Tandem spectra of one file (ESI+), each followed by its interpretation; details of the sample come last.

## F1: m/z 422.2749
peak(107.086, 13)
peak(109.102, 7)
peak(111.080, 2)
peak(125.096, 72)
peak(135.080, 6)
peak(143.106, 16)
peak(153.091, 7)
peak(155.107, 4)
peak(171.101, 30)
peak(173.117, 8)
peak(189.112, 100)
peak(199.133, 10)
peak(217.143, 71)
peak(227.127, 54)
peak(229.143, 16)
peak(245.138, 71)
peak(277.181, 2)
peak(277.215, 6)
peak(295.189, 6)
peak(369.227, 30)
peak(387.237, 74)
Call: By mass alone: 173.117 C9H17O3+, 143.106 C8H15O2+, 135.080 C9H11O+, 125.096 C8H13O+, 109.102 C8H13+, 107.086 C8H11+. Elutes at 3.8 min.

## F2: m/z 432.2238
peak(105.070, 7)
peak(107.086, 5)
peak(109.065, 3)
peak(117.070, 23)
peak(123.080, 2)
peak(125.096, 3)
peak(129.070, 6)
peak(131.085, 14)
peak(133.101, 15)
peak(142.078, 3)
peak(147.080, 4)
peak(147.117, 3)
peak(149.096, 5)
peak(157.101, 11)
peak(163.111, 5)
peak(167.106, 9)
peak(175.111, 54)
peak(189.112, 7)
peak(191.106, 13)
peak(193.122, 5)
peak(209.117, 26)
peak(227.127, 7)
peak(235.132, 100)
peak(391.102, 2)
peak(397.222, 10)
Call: By mass alone: 157.101 C12H13+, 133.101 C10H13+, 131.085 C10H11+, 129.070 C10H9+, 117.070 C9H9+, 105.070 C8H9+. Elutes at 3.8 min.

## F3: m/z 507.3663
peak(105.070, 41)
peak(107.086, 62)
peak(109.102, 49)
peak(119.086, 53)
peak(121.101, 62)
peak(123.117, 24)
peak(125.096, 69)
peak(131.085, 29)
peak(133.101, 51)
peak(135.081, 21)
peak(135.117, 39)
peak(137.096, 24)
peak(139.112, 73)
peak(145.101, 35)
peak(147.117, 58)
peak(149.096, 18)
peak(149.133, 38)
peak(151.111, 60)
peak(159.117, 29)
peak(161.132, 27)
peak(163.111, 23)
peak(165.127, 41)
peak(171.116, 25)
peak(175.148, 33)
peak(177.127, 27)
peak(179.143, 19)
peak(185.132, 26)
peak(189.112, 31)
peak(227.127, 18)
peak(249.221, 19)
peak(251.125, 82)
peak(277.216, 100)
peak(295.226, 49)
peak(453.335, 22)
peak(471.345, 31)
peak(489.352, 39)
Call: By mass alone: 171.116 C13H15+, 165.127 C11H17O+, 161.132 C12H17+, 159.117 C12H15+, 149.133 C11H17+, 149.096 C10H13O+, 147.117 C11H15+, 145.101 C11H13+, 139.112 C9H15O+, 137.096 C9H13O+, 135.117 C10H15+, 135.081 C9H11O+, 133.101 C10H13+, 131.085 C10H11+, 125.096 C8H13O+, 123.117 C9H15+, 119.086 C9H11+, 109.102 C8H13+, 107.086 C8H11+, 105.070 C8H9+. Elutes at 3.8 min.

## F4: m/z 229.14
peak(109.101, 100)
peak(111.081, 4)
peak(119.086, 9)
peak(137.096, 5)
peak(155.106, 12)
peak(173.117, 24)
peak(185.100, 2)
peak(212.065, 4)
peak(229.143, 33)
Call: By mass alone: 173.117 C9H17O3+, 155.106 C9H15O2+. Elutes at 3.8 min.

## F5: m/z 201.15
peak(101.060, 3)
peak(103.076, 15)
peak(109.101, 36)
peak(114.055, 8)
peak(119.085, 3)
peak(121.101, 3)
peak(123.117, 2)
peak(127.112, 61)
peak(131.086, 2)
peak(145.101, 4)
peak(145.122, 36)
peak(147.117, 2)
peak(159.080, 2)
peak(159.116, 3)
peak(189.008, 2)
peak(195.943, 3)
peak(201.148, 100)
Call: By mass alone: 159.116 C12H15+, 145.122 C8H17O2+, 145.101 C11H13+, 127.112 C8H15O+, 109.101 C8H13+, 103.076 C5H11O2+. Elutes at 3.8 min.

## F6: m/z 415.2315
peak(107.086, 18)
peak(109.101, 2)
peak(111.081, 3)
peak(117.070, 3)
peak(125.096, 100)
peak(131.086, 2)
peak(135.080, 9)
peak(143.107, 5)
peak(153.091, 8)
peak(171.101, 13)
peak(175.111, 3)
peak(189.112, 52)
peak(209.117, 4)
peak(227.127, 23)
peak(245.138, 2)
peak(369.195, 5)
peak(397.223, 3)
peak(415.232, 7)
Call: By mass alone: 171.101 C9H15O3+, 135.080 C9H11O+, 125.096 C8H13O+, 107.086 C8H11+. Elutes at 3.8 min.

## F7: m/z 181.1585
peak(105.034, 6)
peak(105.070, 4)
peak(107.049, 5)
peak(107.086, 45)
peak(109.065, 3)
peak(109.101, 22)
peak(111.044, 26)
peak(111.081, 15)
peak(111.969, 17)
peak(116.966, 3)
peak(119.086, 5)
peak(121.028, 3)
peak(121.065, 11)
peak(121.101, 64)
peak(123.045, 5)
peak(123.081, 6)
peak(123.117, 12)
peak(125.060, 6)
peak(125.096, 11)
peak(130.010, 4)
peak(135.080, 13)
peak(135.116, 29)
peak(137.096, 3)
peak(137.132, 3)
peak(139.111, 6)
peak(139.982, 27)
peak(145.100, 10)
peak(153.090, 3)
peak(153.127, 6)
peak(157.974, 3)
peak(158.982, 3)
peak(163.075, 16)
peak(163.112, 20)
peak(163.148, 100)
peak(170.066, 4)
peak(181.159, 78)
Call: By mass alone: 163.148 C12H19+, 153.127 C10H17O+, 135.116 C10H15+, 125.096 C8H13O+, 123.117 C9H15+, 123.081 C8H11O+, 111.081 C7H11O+, 109.101 C8H13+, 107.086 C8H11+. Elutes at 3.9 min.

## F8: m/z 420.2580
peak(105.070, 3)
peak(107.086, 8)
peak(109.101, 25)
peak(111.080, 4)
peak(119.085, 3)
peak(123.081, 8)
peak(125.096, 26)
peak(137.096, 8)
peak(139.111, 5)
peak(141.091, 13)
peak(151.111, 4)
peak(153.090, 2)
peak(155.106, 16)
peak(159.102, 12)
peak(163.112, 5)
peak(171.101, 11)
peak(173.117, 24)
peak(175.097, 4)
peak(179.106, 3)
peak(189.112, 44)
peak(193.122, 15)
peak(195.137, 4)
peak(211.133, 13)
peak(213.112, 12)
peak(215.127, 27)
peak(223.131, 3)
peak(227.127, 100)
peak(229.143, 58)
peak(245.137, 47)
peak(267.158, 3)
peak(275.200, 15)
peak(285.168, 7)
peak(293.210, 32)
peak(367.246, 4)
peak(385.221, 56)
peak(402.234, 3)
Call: By mass alone: 173.117 C9H17O3+, 159.102 C8H15O3+, 155.106 C9H15O2+, 141.091 C8H13O2+, 137.096 C9H13O+, 125.096 C8H13O+, 123.081 C8H11O+, 109.101 C8H13+, 107.086 C8H11+. Elutes at 3.9 min.

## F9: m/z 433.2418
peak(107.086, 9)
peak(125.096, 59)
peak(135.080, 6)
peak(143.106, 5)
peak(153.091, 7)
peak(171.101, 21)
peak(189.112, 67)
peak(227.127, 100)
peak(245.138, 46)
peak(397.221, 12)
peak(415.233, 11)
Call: Probably not a sample metabolite as such: magnesium adduct ion, MgC18H39N3O5S+. Elutes at 3.9 min.

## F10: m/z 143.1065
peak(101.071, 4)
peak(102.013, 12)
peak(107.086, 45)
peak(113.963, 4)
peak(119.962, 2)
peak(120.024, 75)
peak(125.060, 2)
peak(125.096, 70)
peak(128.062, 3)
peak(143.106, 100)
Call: By mass alone: 125.096 C8H13O+, 101.071 C4H9N2O+. Elutes at 3.9 min.

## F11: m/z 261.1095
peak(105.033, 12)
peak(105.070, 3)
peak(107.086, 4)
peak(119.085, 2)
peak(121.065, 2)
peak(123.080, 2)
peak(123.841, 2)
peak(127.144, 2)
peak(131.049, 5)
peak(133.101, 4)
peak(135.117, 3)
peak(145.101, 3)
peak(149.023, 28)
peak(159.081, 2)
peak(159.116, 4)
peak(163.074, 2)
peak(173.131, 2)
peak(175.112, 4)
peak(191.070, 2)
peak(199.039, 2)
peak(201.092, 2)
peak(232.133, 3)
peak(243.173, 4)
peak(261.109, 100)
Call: By mass alone: 159.116 C12H15+, 145.101 C11H13+, 135.117 C10H15+, 133.101 C10H13+, 123.080 C8H11O+, 121.065 C8H9O+, 119.085 C9H11+, 107.086 C8H11+, 105.070 C8H9+. Elutes at 3.9 min.

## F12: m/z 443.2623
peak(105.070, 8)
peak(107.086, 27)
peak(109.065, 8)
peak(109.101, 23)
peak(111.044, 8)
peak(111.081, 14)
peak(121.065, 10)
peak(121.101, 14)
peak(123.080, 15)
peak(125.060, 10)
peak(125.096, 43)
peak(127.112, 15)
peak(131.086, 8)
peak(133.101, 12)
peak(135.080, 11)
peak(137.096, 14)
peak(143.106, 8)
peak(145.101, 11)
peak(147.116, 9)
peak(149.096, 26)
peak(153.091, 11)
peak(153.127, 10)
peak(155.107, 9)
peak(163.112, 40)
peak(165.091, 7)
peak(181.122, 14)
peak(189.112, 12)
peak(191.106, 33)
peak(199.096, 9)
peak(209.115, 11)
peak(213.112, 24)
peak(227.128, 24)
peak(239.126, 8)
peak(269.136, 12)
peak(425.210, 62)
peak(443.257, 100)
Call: By mass alone: 163.112 C11H15O+, 155.107 C9H15O2+, 153.127 C10H17O+, 147.116 C11H15+, 145.101 C11H13+, 137.096 C9H13O+, 135.080 C9H11O+, 133.101 C10H13+, 131.086 C10H11+, 127.112 C8H15O+, 125.096 C8H13O+, 125.060 C7H9O2+, 123.080 C8H11O+, 121.065 C8H9O+, 111.081 C7H11O+, 111.044 C6H7O2+, 109.101 C8H13+, 109.065 C7H9O+, 107.086 C8H11+, 105.070 C8H9+. Elutes at 3.9 min.

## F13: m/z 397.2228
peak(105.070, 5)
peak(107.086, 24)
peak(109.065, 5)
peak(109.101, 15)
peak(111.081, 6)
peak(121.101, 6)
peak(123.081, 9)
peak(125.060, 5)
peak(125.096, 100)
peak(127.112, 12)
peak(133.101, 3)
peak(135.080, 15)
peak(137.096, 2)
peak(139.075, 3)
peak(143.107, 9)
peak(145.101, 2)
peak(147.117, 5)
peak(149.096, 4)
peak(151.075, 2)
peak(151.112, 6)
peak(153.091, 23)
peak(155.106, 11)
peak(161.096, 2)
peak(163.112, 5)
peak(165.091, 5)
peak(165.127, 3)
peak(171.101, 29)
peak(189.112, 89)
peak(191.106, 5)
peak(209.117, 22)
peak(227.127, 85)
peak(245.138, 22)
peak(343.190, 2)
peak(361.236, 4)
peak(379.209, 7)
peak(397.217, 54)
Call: By mass alone: 163.112 C11H15O+, 151.112 C10H15O+, 143.107 C8H15O2+, 135.080 C9H11O+, 127.112 C8H15O+, 125.096 C8H13O+, 123.081 C8H11O+, 111.081 C7H11O+, 109.101 C8H13+, 107.086 C8H11+. Elutes at 3.9 min.

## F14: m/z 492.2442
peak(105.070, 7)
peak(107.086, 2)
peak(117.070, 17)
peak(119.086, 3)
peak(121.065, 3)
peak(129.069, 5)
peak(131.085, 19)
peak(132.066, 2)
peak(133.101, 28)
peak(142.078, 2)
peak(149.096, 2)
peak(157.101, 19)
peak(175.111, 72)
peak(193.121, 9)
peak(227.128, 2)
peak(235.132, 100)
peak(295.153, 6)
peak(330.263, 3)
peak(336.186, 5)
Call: By mass alone: 157.101 C12H13+, 133.101 C10H13+, 131.085 C10H11+, 117.070 C9H9+, 105.070 C8H9+. Elutes at 3.9 min.

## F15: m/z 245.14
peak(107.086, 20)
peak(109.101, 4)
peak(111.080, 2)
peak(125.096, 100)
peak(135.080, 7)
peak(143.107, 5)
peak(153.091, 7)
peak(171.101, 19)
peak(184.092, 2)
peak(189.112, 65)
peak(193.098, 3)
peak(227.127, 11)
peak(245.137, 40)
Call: By mass alone: 125.096 C8H13O+, 107.086 C8H11+. Elutes at 3.9 min.

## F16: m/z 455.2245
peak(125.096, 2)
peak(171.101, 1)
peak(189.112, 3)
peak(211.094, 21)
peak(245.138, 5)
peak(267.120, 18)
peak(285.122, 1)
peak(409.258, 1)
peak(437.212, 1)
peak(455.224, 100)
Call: By mass alone: 125.096 C8H13O+. Elutes at 3.9 min.

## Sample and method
Organisms in the study include: Homo sapiens, Felis catus
Acquired on: qExactive
Method: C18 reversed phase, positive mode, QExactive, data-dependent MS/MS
Extract: 70% methanol swab extract
Dataset: Fermentation Festival Samples GNPS
Keywords: Fermentation
